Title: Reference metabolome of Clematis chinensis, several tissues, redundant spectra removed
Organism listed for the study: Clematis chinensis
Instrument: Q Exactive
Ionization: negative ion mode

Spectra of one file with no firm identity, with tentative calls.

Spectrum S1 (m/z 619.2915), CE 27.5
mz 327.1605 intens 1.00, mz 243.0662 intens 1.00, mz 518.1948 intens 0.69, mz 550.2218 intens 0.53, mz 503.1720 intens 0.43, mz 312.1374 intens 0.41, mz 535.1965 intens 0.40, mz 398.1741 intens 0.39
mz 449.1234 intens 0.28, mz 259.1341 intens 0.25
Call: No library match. Ranked ion formulas (unconfirmed): C36H43O9- (score 0.60, explains 100%). The first would be C36H44O9 as [M-H]-. Assuming C36H43O9-: main product ions: 535.1965 C30H31O9-, 503.1720 C29H27O8-, 449.1234 C25H21O8-, 327.1605 C20H23O4-, 259.1341 C16H19O3-, 243.0662 C14H11O4-.

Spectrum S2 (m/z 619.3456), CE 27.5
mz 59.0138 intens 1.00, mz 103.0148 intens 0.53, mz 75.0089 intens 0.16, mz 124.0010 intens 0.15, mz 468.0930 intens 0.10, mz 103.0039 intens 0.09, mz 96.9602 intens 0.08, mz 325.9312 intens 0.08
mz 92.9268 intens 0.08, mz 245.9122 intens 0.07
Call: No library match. No formula scored well. Low-mass fragments fit 103.0039 C3H3O4-, 75.0089 C2H3O3-, 59.0138 C2H3O2-.

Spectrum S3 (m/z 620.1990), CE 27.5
mz 293.0883 intens 1.00 <C11H17O9->, mz 59.0138 intens 0.46 <C2H3O2->, mz 89.0245 intens 0.22 <C3H5O3->, mz 113.0247 intens 0.21 <C5H5O3->, mz 71.0139 intens 0.20 <C3H3O2->, mz 101.0247 intens 0.15 <C4H5O3->, mz 556.1465 intens 0.14 <C27H26NO12- loss of C2H8O2>, mz 176.0354 intens 0.11 <C9H6NO3->
mz 148.0409 intens 0.11 <C8H6NO2->, mz 119.0351 intens 0.10 <C4H7O4->
Call: Tentative composition C29H34NO14-.

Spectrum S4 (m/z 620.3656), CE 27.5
mz 620.3655 intens 1.00 <C30H54NO12- precursor>, mz 74.0248 intens 0.75 <C2H4NO2->, mz 576.3391 intens 0.29 <C28H50NO11- loss of C2H4O>, mz 501.3075 intens 0.24 <C26H45O9- loss of C4H9NO3>, mz 59.0138 intens 0.14 <C2H3O2->, mz 71.0139 intens 0.10 <C3H3O2->, mz 101.0245 intens 0.09 <C4H5O3->, mz 118.0513 intens 0.09 <C4H8NO3->
mz 339.2538 intens 0.06 <C20H35O4->, mz 85.0297 intens 0.06 <C4H5O2->
Call: C30H54NO12-; most likely C30H55NO12 as [M-H]-. No structure assigned.

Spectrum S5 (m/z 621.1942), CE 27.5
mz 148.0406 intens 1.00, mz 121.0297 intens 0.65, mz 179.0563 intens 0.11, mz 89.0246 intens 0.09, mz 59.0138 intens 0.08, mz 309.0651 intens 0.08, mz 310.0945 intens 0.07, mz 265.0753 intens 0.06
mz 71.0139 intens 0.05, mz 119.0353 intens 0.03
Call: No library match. Ranked ion formulas (unconfirmed): C28H33N2O14- (score 0.56, explains 97%). The first would be C28H34N2O14 as [M-H]-. Assuming C28H33N2O14-: fragment formulas: 310.0945 C14H16NO7-, 179.0563 C6H11O6-, 148.0406 C8H6NO2-, 121.0297 C7H5O2-, 89.0246 C3H5O3-, 71.0139 C3H3O2-, 59.0138 C2H3O2-.

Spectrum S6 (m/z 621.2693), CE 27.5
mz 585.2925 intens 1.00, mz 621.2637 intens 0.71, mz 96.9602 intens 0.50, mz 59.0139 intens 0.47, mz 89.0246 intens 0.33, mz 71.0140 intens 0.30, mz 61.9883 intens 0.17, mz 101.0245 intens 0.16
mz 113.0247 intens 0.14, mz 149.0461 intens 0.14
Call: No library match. No formula scored well. Precursor loses HCl to 585.2925. Low-mass fragments fit 113.0247 C5H5O3-, 101.0245 C4H5O3-, 89.0246 C3H5O3-, 71.0140 C3H3O2-, 59.0139 C2H3O2-. Possible markers: 89.0246 (lactate).

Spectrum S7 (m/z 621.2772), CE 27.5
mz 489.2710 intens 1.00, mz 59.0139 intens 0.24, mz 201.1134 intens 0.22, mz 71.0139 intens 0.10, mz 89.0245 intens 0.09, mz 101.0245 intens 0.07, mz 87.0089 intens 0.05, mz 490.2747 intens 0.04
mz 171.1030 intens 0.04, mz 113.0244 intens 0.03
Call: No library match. Ranked ion formulas (unconfirmed): C28H45O15- (score 0.89, explains 90%). Assuming C28H45O15-: main product ions: 489.2710 C24H41O10-, 201.1134 C10H17O4-, 101.0245 C4H5O3-, 89.0245 C3H5O3-, 87.0089 C3H3O3-, 71.0139 C3H3O2-, 59.0139 C2H3O2-.

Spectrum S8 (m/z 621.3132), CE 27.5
mz 74.0248 intens 1.00, mz 71.0139 intens 0.75 <C3H3O2->, mz 59.0138 intens 0.69 <C2H3O2->, mz 101.0245 intens 0.62 <C4H5O3->, mz 561.2923 intens 0.57 <C27H45O12- loss of C2H4O2>, mz 577.3422 intens 0.38, mz 179.0561 intens 0.33 <C6H11O6->, mz 89.0246 intens 0.32 <C3H5O3->
mz 502.3104 intens 0.31, mz 85.0297 intens 0.29 <C4H5O2->
Call: Composition C29H49O14-; not identified further.

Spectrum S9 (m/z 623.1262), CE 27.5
mz 301.0356 intens 1.00 <C15H9O7->, mz 447.0938 intens 0.92 <C21H19O11- loss of C6H8O6>, mz 151.0039 intens 0.22, mz 623.1263 intens 0.15 <C27H27O17- precursor>, mz 300.0278 intens 0.13 <C15H8O7-•>, mz 255.0299 intens 0.09, mz 271.0254 intens 0.08, mz 107.0141 intens 0.05
mz 71.0139 intens 0.05 <C3H3O2->, mz 448.0976 intens 0.04
Call: Tentatively CC1OC(OC(=O)C2OC(Oc3c(-c4ccc(O)c(O)c4)oc4cc(O)cc(O)c4c3=O)C(O)C(O)C2O)C(O)C(O)C1O or a related isomer (C27H28O17, [M-H]-).

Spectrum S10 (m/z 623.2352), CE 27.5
mz 329.1396 intens 1.00 <C19H21O5->, mz 623.2350 intens 0.38 <C30H39O14- precursor>, mz 243.0663 intens 0.19 <C14H11O4->, mz 199.0766 intens 0.13 <C13H11O2->, mz 190.0275 intens 0.08, mz 244.0738 intens 0.06, mz 229.0507 intens 0.05 <C13H9O4->, mz 330.1429 intens 0.04
mz 227.0716 intens 0.02, mz 162.0324 intens 0.02
Call: Tentative composition C30H39O14-.

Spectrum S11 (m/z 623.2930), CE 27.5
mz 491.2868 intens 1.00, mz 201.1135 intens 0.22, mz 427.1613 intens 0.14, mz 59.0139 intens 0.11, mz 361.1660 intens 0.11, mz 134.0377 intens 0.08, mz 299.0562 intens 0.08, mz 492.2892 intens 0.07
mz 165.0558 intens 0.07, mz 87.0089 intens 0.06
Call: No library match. No formula scored well. Low-mass fragments fit 87.0089 C3H3O3-, 59.0139 C2H3O2-.

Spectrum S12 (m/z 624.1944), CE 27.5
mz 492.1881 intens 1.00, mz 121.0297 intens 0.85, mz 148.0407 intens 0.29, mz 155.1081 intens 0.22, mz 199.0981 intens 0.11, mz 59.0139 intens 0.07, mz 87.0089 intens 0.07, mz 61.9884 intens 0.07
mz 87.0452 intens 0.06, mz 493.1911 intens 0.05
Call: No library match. Ranked ion formulas (unconfirmed): C28H34NO15- (score 0.77, explains 96%). The first would be C28H35NO15 as [M-H]-. Assuming C28H34NO15-: fragments: 492.1881 C24H30NO10-, 199.0981 C10H15O4-, 155.1081 C9H15O2-, 148.0407 C8H6NO2-, 121.0297 C7H5O2-, 87.0452 C4H7O2-, 87.0089 C3H3O3-, 59.0139 C2H3O2-.

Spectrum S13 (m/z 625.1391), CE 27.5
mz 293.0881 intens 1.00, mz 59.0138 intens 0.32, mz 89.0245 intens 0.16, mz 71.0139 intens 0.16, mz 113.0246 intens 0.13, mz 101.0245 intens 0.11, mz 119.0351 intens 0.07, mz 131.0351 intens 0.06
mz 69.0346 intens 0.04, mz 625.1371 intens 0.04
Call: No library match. Ranked ion formulas (unconfirmed): C27H29O17- (score 0.72, explains 94%). The first would be C27H30O17 as [M-H]-. Assuming C27H29O17-: fragments: 293.0881 C11H17O9-, 131.0351 C5H7O4-, 119.0351 C4H7O4-, 113.0246 C5H5O3-, 101.0245 C4H5O3-, 89.0245 C3H5O3-, 71.0139 C3H3O2-, 69.0346 C4H5O-, 59.0138 C2H3O2-.

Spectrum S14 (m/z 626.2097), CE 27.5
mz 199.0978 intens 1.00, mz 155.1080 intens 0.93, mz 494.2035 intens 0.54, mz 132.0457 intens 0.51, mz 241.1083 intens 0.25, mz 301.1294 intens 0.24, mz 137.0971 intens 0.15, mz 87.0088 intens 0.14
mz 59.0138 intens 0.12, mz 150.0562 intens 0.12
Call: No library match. Ranked ion formulas (unconfirmed): C28H36NO15- (score 0.88, explains 100%). The first would be C28H37NO15 as [M-H]-. Assuming C28H36NO15-: peaks explained: 494.2035 C24H32NO10-, 301.1294 C14H21O7-, 241.1083 C12H17O5-, 199.0978 C10H15O4-, 155.1080 C9H15O2-, 150.0562 C8H8NO2-, 137.0971 C9H13O-, 132.0457 C8H6NO-, 87.0088 C3H3O3-, 59.0138 C2H3O2-.

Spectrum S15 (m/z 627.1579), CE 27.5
mz 135.0454 intens 1.00 <C8H7O2->, mz 627.1569 intens 0.89 <C27H31O17- precursor>, mz 191.0563 intens 0.86 <C7H11O6->, mz 179.0351 intens 0.29 <C9H7O4->, mz 133.0297 intens 0.25 <C8H5O2->, mz 195.0663 intens 0.20 <C10H11O4->, mz 165.0559 intens 0.17 <C9H9O3->, mz 150.0324 intens 0.17 <C8H6O3-•>
mz 255.0298 intens 0.17, mz 93.0347 intens 0.14 <C6H5O->
Call: Tentative composition C27H31O17-.

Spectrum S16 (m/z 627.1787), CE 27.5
mz 293.0882 intens 1.00 <C11H17O9->, mz 75.0088 intens 0.90 <C2H3O3->, mz 317.0879 intens 0.73 <C13H17O9->, mz 59.0139 intens 0.47 <C2H3O2->, mz 89.0245 intens 0.40 <C3H5O3->, mz 71.0139 intens 0.33 <C3H3O2->, mz 101.0244 intens 0.33 <C4H5O3->, mz 275.0776 intens 0.28 <C11H15O8->
mz 111.0453 intens 0.26 <C6H7O2->, mz 347.0991 intens 0.23 <C14H19O10->
Call: Tentative composition C24H35O19-.

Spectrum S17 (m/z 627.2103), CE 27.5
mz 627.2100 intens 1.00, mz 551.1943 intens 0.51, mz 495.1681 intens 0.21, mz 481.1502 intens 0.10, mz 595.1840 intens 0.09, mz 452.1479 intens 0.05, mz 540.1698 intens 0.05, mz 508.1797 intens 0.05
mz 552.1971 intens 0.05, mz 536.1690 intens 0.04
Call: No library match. No formula scored well. Precursor loses CH4O to 595.1840, C5H8O4 to 495.1681.

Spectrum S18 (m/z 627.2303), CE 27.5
mz 195.0664 intens 1.00 <C10H11O4->, mz 59.0139 intens 0.84 <C2H3O2->, mz 165.0558 intens 0.74 <C9H9O3->, mz 150.0323 intens 0.58 <C8H6O3-•>, mz 357.1344 intens 0.48 <C20H21O6->, mz 209.0821 intens 0.40 <C11H13O4->, mz 149.0247 intens 0.25 <C8H5O3->, mz 405.1552 intens 0.25 <C21H25O8->
mz 285.0414 intens 0.20 <C15H9O6->, mz 179.0352 intens 0.17 <C9H7O4->
Call: Tentatively Citrusin B, COc1cc(C(O)C(CO)Oc2c(OC)cc(C=CCO)cc2OC)ccc1OC1OC(CO)C(O)C(O)C1O or a related isomer (C27H36O13, [M+CH3COO]-).
Structure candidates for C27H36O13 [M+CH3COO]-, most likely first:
  Citrusin B, COc1cc(C(O)C(CO)Oc2c(OC)cc(C=CCO)cc2OC)ccc1OC1OC(CO)C(O)C(O)C1O 0.38
  other 0.62

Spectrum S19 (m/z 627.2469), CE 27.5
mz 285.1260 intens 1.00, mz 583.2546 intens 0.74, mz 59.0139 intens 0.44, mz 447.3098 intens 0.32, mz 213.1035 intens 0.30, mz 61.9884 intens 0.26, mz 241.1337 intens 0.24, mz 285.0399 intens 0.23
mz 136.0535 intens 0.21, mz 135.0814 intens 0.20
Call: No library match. No formula scored well. Low-mass fragments fit 59.0139 C2H3O2-.

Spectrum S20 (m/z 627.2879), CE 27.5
mz 59.0138 intens 1.00 <C2H3O2->, mz 89.0245 intens 0.60 <C3H5O3->, mz 71.0139 intens 0.41 <C3H3O2->, mz 179.0562 intens 0.38 <C6H11O6->, mz 119.0351 intens 0.27 <C4H7O4->, mz 101.0245 intens 0.21 <C4H5O3->, mz 113.0247 intens 0.17 <C5H5O3->, mz 567.2665 intens 0.16 <C25H43O14- loss of C2H4O2>
mz 161.0457 intens 0.08 <C6H9O5->, mz 85.0296 intens 0.07 <C4H5O2->
Call: C27H47O16-; most likely C25H44O14 as [M+CH3COO]-. No structure assigned.

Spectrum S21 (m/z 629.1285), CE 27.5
mz 593.1514 intens 1.00 <C27H29O15- loss of HCl>, mz 299.0200 intens 0.59, mz 301.0356 intens 0.49 <C15H9O7->, mz 271.0249 intens 0.32, mz 59.0139 intens 0.26 <C2H3O2->, mz 446.0860 intens 0.22, mz 359.1501 intens 0.19 <C20H23O6->, mz 447.0925 intens 0.15
mz 407.1706 intens 0.14 <C21H27O8->, mz 165.0558 intens 0.13 <C9H9O3->
Call: [M+Cl]- of C27H30O15; probably Quercetin-3,7-O-alpha-L-dirhamnopyranoside, CC1OC(Oc2cc(O)c3c(=O)c(OC4OC(C)C(O)C(O)C4O)c(-c4ccc(O)c(O)c4)oc3c2)C(O)C(O)C1O or a near isomer.
Structure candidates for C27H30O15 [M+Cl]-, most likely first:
  Quercetin-3,7-O-alpha-L-dirhamnopyranoside, CC1OC(Oc2cc(O)c3c(=O)c(OC4OC(C)C(O)C(O)C4O)c(-c4ccc(O)c(O)c4)oc3c2)C(O)C(O)C1O 0.76
  CC1OC(Oc2c(O)cc3oc(-c4ccc(O)cc4)c(OC4OC(C)C(O)C(O)C4O)c(=O)c3c2O)C(O)C(O)C1O 0.04
  other 0.20

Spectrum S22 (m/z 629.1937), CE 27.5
mz 59.0139 intens 1.00 <C2H3O2->, mz 293.0885 intens 0.76 <C11H17O9->, mz 179.0561 intens 0.73 <C6H11O6->, mz 89.0244 intens 0.57 <C3H5O3->, mz 71.0140 intens 0.57 <C3H3O2->, mz 113.0246 intens 0.39 <C5H5O3->, mz 213.0088 intens 0.38, mz 119.0351 intens 0.38 <C4H7O4->
mz 101.0244 intens 0.33 <C4H5O3->, mz 317.0874 intens 0.31 <C13H17O9->
Call: Tentative composition C24H37O19-.

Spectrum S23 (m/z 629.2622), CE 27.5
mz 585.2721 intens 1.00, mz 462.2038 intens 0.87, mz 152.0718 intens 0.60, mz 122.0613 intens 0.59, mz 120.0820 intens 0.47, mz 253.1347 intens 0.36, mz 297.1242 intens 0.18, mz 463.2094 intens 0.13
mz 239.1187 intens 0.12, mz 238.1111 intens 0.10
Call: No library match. No formula scored well. Precursor loses CO2 to 585.2721. Low-mass fragments fit 152.0718 C8H10NO2-, 122.0613 C7H8NO-, 120.0820 C8H10N-.

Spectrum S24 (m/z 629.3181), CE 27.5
mz 569.2969 intens 1.00 <C29H45O11- loss of C2H4O2>, mz 59.0138 intens 0.92 <C2H3O2->, mz 89.0246 intens 0.83 <C3H5O3->, mz 71.0139 intens 0.62 <C3H3O2->, mz 149.0457 intens 0.60 <C5H9O5->, mz 101.0246 intens 0.43 <C4H5O3->, mz 73.0295 intens 0.16 <C3H5O2->, mz 99.0088 intens 0.16 <C4H3O3->
mz 113.0247 intens 0.15 <C5H5O3->, mz 61.9885 intens 0.14
Call: Tentative composition C31H49O13-.

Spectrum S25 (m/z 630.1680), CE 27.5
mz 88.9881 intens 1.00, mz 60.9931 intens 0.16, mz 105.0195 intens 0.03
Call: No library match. Ranked ion formulas (unconfirmed): C26H32NO17- (score 0.86, explains 100%). The first would be C26H33NO17 as [M-H]-. Assuming C26H32NO17-: assigned ions: 88.9881 C2HO4-, 60.9931 CHO3-.

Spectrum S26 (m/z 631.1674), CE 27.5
mz 135.0454 intens 1.00 <C8H7O2->, mz 179.0350 intens 0.98 <C9H7O4->, mz 494.0312 intens 0.61, mz 289.0721 intens 0.49 <C15H13O6->, mz 355.9994 intens 0.34, mz 341.0883 intens 0.33 <C15H17O9->, mz 328.0050 intens 0.21, mz 493.0335 intens 0.20
mz 137.0245 intens 0.18 <C7H5O3->, mz 326.9971 intens 0.16
Call: Tentative composition C30H31O15-.

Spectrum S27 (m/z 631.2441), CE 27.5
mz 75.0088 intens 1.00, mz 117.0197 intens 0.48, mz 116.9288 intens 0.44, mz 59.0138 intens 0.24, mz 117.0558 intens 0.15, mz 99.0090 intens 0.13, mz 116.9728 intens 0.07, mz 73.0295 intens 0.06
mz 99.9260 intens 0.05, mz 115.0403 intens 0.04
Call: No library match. No formula scored well. Low-mass fragments fit 117.0558 C5H9O3-, 117.0197 C4H5O4-, 99.0090 C4H3O3-, 75.0088 C2H3O3-, 73.0295 C3H5O2-, 59.0138 C2H3O2-.

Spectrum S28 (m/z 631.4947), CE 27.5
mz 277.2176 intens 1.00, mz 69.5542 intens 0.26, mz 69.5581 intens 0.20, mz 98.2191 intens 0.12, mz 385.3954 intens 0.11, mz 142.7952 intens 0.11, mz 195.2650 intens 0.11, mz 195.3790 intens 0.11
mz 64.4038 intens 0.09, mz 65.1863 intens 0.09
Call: Tentative composition C39H67O6-.

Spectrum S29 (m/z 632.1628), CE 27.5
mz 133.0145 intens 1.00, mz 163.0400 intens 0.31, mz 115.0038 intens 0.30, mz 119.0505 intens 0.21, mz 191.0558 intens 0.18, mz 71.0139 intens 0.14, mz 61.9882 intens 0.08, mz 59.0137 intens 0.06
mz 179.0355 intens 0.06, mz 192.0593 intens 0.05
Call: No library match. Ranked ion formulas (unconfirmed): C29H30NO15- (score 0.89, explains 93%). The first would be C29H31NO15 as [M-H]-. Assuming C29H30NO15-: fragment formulas: 191.0558 C7H11O6-, 179.0355 C9H7O4-, 163.0400 C9H7O3-, 133.0145 C4H5O5-, 119.0505 C8H7O-, 115.0038 C4H3O4-, 71.0139 C3H3O2-, 59.0137 C2H3O2-.

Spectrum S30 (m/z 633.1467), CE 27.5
mz 191.0564 intens 1.00 <C7H11O6->, mz 163.0403 intens 0.98 <C9H7O3->, mz 119.0505 intens 0.56 <C8H7O->, mz 165.0407 intens 0.54 <C5H9O6->, mz 133.0298 intens 0.42 <C8H5O2->, mz 135.0457 intens 0.29 <C8H7O2->, mz 109.0298 intens 0.28 <C6H5O2->, mz 133.0147 intens 0.25 <C4H5O5->
mz 339.0512 intens 0.25 <C18H11O7->, mz 147.0454 intens 0.21 <C9H7O2->
Call: Tentative composition C29H29O16-.
